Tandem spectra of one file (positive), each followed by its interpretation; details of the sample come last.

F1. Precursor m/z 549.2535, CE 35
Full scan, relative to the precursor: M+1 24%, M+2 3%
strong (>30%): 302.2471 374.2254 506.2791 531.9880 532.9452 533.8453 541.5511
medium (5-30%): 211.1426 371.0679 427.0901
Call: The ion is C25H41O13+. This scan alone may not settle the call. Some main peaks are unassigned, so the spectrum may be mixed. RT = 43.1 min

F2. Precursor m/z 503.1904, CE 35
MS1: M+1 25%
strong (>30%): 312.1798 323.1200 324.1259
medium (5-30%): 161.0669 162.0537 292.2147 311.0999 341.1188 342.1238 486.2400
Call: Best ion formula, uncertain: C26H31O10+. This scan alone may not settle the call. Some main peaks are unassigned, so the spectrum may be mixed. RT = 43.3 min

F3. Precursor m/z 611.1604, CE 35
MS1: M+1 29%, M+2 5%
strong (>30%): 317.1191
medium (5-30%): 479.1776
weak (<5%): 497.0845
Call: The ion is C27H31O16+. This scan alone may not settle the call. RT = 43.2 min

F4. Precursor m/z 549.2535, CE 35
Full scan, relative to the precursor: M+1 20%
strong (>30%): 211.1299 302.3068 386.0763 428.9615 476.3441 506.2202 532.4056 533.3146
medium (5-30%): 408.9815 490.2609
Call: The ion is C25H41O13+. This scan alone may not settle the call. Some main peaks are unassigned, so the spectrum may be mixed. RT = 43.0 min

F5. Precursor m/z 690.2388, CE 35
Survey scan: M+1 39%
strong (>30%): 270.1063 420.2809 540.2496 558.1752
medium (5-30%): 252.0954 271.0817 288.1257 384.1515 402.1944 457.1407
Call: The ion is C33H40NO15+. This scan alone may not settle the call. RT = 43.4 min

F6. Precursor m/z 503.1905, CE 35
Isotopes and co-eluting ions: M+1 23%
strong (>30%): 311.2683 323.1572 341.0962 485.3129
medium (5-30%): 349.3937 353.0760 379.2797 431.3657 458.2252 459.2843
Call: Best ion formula, uncertain: C26H31O10+. This scan alone may not settle the call. Some main peaks are unassigned, so the spectrum may be mixed. RT = 43.6 min

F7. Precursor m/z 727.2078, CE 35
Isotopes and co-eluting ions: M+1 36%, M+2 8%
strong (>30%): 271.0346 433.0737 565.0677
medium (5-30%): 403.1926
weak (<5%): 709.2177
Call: Best ion formula, uncertain: C32H39O19+. This scan alone may not settle the call. RT = 42.9 min

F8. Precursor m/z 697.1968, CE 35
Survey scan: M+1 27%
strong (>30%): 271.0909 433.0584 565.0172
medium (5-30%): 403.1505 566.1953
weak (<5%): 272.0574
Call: The ion is C31H37O18+. This scan alone may not settle the call. Some main peaks are unassigned, so the spectrum may be mixed. RT = 43.8 min

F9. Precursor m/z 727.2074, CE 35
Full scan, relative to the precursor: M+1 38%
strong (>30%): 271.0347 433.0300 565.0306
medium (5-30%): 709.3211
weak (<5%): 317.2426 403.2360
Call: Best ion formula, uncertain: C32H39O19+. This scan alone may not settle the call. Some main peaks are unassigned, so the spectrum may be mixed. RT = 43.0 min

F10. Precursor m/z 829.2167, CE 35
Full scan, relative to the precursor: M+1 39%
strong (>30%): 301.1139 [C10H21O10+]
medium (5-30%): 286.0564
Call: Best ion formula, uncertain: C39H41O20+. This scan alone may not settle the call. RT = 42.7 min.
Chance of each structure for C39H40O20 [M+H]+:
- COc1cc(-c2cc(=O)c3c(O)cc(OC4OC(CO)C(O)C(O)C4OC4OC(COC(C)=O)C(O)C(O)C4OC(=O)C=Cc4ccc(O)c(O)c4)cc3o2)ccc1O 17%
- something else 83%

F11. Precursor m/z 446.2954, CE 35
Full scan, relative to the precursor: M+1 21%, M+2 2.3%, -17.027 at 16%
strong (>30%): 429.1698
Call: Best ion formula, uncertain: C19H44NO10+. This ion alone may not settle the call. Some main peaks are unassigned, so the spectrum may be mixed. RT = 44.1 min

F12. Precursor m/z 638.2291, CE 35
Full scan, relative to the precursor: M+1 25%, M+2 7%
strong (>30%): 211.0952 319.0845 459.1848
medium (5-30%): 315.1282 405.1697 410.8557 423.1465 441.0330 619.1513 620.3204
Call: Best ion formula, uncertain: C26H40NO17+. RT = 44.1 min

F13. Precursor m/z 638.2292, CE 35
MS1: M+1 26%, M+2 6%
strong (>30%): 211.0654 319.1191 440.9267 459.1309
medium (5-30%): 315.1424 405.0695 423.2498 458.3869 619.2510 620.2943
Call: Best ion formula, uncertain: C26H40NO17+. RT = 44.0 min

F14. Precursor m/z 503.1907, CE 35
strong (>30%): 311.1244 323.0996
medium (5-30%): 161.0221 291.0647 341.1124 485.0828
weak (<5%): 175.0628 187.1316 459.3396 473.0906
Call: Formula candidates: C25H29F2N4O3S+ 0.22. The spectrum may be mixed. RT = 44.1 min

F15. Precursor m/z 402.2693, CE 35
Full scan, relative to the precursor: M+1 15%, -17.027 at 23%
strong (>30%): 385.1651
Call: The ion is C17H40NO9+. This scan alone may not settle the call. Some main peaks are unassigned, so the spectrum may be mixed. RT = 42.9 min

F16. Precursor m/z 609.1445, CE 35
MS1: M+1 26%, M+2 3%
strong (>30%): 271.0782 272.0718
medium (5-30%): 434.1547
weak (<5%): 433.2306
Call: Best ion formula, uncertain: C27H29O16+. This scan alone may not settle the call. RT = 42.7 min

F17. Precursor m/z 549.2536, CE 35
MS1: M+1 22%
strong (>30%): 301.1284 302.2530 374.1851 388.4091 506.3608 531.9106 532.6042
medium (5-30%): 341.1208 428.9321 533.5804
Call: The ion is C25H41O13+. This scan alone may not settle the call. Some main peaks are unassigned, so the spectrum may be mixed. RT = 43.0 min

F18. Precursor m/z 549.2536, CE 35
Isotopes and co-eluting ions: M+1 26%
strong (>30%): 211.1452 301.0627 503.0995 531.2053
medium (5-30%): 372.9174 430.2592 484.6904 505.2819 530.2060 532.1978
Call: The ion is C25H41O13+. This scan alone may not settle the call. Some main peaks are unassigned, so the spectrum may be mixed. RT = 42.9 min

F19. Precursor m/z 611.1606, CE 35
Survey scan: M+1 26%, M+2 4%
strong (>30%): 317.1231 [C14H21O8+]
medium (5-30%): 479.0948
weak (<5%): 449.2406
Call: The ion is C27H31O16+. This scan alone may not settle the call. RT = 43.2 min

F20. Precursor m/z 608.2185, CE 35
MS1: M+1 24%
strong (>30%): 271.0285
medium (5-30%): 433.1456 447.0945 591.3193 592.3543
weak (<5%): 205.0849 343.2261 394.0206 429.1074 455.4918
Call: Formula candidates: C33H33F3N3O3S+ 0.36; C36H32F2N3O2S+ 0.32. RT = 43.3 min

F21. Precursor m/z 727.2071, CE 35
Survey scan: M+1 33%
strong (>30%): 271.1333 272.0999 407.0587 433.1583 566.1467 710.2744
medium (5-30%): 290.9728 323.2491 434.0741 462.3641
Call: Best ion formula, uncertain: C32H39O19+. This scan alone may not settle the call. RT = 43.2 min

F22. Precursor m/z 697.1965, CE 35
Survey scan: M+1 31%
strong (>30%): 271.0605 [C15H11O5+] 565.0574
medium (5-30%): 272.0866 403.1022 [C20H19O9+] 433.0778 [C20H17O11+] 566.1660
weak (<5%): 313.0646 434.2267
Call: C31H37O18+; most likely C31H36O18 as [M+H]+. No structure assigned. This scan alone may not settle the call. RT = 43.8 min

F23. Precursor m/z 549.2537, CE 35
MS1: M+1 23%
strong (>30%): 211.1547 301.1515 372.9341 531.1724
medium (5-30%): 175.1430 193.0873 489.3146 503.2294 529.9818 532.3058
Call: The ion is C25H41O13+. This scan alone may not settle the call. Some main peaks are unassigned, so the spectrum may be mixed. RT = 42.9 min

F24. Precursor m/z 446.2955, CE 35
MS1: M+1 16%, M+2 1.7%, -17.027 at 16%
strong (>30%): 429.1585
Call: Best ion formula, uncertain: C19H44NO10+. This ion alone may not settle the call. Some main peaks are unassigned, so the spectrum may be mixed. RT = 44.1 min

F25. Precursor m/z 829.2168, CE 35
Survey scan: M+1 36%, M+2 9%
strong (>30%): 301.1077 [C17H17O5+]
medium (5-30%): 286.0855
Call: Best ion formula, uncertain: C39H41O20+. This scan alone may not settle the call. RT = 42.7 min.
Chance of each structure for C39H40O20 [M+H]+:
- COc1cc(-c2cc(=O)c3c(O)cc(OC4OC(CO)C(O)C(O)C4OC4OC(COC(C)=O)C(O)C(O)C4OC(=O)C=Cc4ccc(O)c(O)c4)cc3o2)ccc1O 17%
- something else 83%

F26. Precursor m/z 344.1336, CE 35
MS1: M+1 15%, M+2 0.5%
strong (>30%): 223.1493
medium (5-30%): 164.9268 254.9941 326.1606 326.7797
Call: The ion is C15H22NO8+. This scan alone may not settle the call. Some main peaks are unassigned, so the spectrum may be mixed. RT = 42.7 min

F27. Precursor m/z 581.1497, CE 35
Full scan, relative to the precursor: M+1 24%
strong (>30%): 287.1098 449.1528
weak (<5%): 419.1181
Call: Best ion formula, uncertain: C26H29O15+. This scan alone may not settle the call. RT = 43.2 min

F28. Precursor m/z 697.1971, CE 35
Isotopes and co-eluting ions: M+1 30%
strong (>30%): 271.0660 [C8H15O10+] 433.0843 [C13H21O16+] 565.0339
medium (5-30%): 272.1301 403.1035 [C20H19O9+] 566.0529 [C23H18O17+•]
weak (<5%): 404.1979 434.1861
Call: C31H37O18+; most likely C31H36O18 as [M+H]+. No structure assigned. This scan alone may not settle the call. RT = 43.8 min

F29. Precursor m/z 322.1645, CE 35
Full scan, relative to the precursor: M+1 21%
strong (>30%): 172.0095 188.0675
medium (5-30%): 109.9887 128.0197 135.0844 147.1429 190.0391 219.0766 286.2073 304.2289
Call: Best ion formula, uncertain: C17H24NO5+. Some main peaks are unassigned, so the spectrum may be mixed. RT = 44.0 min

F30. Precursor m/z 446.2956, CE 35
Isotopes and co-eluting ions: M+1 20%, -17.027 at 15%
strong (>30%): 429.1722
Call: Best ion formula, uncertain: C19H44NO10+. This ion alone may not settle the call. Some main peaks are unassigned, so the spectrum may be mixed. RT = 44.1 min

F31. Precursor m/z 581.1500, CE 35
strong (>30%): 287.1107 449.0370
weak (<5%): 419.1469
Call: Best ion formula, uncertain: C26H29O15+. This scan alone may not settle the call. The spectrum may be mixed. RT = 43.1 min

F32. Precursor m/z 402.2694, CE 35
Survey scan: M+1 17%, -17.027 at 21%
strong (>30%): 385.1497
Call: The ion is C17H40NO9+. This scan alone may not settle the call. Some main peaks are unassigned, so the spectrum may be mixed. RT = 43.0 min

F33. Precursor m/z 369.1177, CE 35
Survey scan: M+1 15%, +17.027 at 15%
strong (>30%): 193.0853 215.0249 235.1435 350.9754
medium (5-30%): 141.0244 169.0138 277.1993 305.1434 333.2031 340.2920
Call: Best ion formula, uncertain: C17H21O9+. Some main peaks are unassigned, so the spectrum may be mixed. RT = 43.3 min

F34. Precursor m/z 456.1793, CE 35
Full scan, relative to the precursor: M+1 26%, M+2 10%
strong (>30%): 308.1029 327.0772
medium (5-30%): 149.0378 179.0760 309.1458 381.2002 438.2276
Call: Formula candidates: C20H30N3O7S+ 0.33. RT = 43.1 min

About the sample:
Listed for the study as a whole: Petroselinum crispum, blank sample
Acquired on: LTQ-FT (Thermo Fisher Scientific)
This injection: treatment: greenhouse grown; cultivar: Paramount; tissue: shoot; organism: Petroselinum crispum
Data set: LC-MS analysis of parsley
Accession: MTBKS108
